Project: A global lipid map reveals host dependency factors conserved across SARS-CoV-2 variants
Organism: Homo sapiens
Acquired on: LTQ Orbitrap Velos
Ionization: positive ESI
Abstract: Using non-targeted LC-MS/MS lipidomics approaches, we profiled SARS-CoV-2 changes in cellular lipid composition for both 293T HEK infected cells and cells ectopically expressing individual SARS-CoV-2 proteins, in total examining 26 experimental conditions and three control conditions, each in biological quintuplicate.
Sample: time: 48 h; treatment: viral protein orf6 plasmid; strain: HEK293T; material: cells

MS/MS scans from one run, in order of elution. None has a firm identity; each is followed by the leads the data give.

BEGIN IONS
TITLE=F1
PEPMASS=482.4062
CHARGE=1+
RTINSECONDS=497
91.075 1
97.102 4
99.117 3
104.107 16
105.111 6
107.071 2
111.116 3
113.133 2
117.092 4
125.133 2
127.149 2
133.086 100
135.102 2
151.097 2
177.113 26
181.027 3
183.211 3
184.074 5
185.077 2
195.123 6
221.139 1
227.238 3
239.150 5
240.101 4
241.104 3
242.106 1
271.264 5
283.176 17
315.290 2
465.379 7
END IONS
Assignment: Likely formula C25H52O7 ([M+NH4]+, ion C25H56NO7+).
Chance of each structure for C25H52O7 [M+NH4]+: CCCCCCCCCCCCCOCCOCCOCCOCCOCCOCCO, p=0.20; CCCCCCCCCCCC(C)OCCOCCOCCOCCOCCOCCO (in silico), p=0.08; something else, p=0.72
Assigned peaks: 97.102 C7H13+; 195.123 C8H19O5+; 239.150 C10H23O6+; 283.176 C12H27O7+; 465.379 C25H53O7+ (loss of NH3)

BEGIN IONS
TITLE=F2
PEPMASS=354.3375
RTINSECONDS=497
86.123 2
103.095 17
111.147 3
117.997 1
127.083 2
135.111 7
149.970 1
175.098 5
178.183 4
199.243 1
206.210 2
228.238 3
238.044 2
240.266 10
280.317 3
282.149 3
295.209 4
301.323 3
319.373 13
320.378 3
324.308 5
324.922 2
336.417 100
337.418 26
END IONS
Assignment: Best ion formula, uncertain: C22H44NO2+. A better scan would help confirm this. Much of the strong signal is not assigned to this ion.

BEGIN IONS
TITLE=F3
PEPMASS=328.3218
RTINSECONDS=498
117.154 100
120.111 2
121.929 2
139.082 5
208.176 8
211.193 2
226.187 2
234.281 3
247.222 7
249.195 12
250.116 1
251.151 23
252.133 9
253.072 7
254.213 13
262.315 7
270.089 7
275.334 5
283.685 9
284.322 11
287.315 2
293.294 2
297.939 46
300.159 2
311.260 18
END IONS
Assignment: Best ion formula, uncertain: C20H42NO2+. Much of the strong signal is not assigned to this ion.

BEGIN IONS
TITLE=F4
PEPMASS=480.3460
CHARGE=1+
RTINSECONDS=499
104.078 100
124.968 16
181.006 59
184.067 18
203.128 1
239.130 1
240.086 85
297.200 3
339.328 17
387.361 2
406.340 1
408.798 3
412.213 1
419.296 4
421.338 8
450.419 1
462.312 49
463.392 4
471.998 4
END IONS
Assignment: Best ion formula, uncertain: C24H51NO6P+.

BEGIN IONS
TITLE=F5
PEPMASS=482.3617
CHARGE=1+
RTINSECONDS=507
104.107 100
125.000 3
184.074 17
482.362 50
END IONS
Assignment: Probably LPC O-16:0, C24H52NO6P, as [M+H]+.
Assigned peaks: 104.107 C5H14NO+; 184.074 C5H15NO4P+; 482.362 precursor

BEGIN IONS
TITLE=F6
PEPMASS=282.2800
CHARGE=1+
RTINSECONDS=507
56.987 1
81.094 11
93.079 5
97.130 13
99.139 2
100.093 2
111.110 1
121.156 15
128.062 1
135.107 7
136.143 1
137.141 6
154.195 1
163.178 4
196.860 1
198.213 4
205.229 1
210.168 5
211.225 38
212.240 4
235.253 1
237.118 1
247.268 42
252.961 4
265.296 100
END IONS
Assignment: Best ion formula, uncertain: C18H36NO+. Much of the strong signal is not assigned to this ion.

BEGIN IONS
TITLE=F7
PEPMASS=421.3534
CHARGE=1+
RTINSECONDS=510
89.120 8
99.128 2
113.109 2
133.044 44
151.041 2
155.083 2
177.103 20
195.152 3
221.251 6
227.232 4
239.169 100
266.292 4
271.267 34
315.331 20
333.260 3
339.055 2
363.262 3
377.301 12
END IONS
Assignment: Composition C23H49O6+; not identified further. A better scan would help confirm this. Much of the strong signal is not assigned to this ion.

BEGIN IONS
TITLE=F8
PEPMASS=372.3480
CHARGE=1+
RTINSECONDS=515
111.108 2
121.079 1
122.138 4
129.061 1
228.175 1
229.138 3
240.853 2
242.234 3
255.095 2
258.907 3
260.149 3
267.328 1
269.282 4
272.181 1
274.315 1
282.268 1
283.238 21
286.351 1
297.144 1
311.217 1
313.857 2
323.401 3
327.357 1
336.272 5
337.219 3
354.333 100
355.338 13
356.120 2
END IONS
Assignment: Best ion formula, uncertain: C22H46NO3+.

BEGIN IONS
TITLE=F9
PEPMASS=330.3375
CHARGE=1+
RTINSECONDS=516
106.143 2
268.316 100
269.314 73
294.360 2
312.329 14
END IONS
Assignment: Composition C20H44NO2+; not identified further. Much of the strong signal is not assigned to this ion.

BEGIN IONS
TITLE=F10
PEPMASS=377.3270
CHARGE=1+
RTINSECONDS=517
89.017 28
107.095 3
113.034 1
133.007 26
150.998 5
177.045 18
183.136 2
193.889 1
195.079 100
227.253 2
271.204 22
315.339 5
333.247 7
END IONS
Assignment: Composition C21H45O5+; not identified further. A better scan would help confirm this.

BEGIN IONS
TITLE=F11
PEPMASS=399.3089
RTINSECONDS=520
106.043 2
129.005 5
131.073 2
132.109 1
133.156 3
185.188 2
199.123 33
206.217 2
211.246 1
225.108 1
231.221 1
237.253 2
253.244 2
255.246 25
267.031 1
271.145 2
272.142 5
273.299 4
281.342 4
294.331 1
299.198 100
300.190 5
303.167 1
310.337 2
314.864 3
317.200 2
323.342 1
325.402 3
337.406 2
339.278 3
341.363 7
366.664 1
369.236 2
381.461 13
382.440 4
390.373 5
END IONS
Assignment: Composition C21H44NaO5+; not identified further. This ion alone may not settle the call. Much of the strong signal is not assigned to this ion.

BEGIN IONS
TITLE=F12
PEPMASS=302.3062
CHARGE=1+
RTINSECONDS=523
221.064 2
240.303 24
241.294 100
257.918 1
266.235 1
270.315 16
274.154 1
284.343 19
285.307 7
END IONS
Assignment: Best ion formula, uncertain: C18H40NO2+. Much of the strong signal is not assigned to this ion.

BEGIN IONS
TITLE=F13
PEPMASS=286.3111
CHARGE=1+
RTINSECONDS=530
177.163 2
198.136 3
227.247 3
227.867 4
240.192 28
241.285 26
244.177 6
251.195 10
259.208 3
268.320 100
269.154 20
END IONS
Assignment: Best ion formula, uncertain: C18H40NO+. Much of the strong signal is not assigned to this ion.

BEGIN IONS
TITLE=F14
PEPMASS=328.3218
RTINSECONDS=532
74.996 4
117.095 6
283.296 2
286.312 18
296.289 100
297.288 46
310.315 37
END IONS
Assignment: Best ion formula, uncertain: C20H42NO2+. A better scan would help confirm this. Much of the strong signal is not assigned to this ion.

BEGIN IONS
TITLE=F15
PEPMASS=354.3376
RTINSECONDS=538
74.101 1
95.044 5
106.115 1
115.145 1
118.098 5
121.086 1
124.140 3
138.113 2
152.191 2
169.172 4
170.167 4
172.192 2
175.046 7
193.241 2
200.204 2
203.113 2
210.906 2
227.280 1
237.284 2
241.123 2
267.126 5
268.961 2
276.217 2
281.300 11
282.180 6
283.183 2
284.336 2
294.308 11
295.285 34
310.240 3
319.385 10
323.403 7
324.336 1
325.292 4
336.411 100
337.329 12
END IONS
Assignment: Best ion formula, uncertain: C22H44NO2+. A better scan would help confirm this. Much of the strong signal is not assigned to this ion.
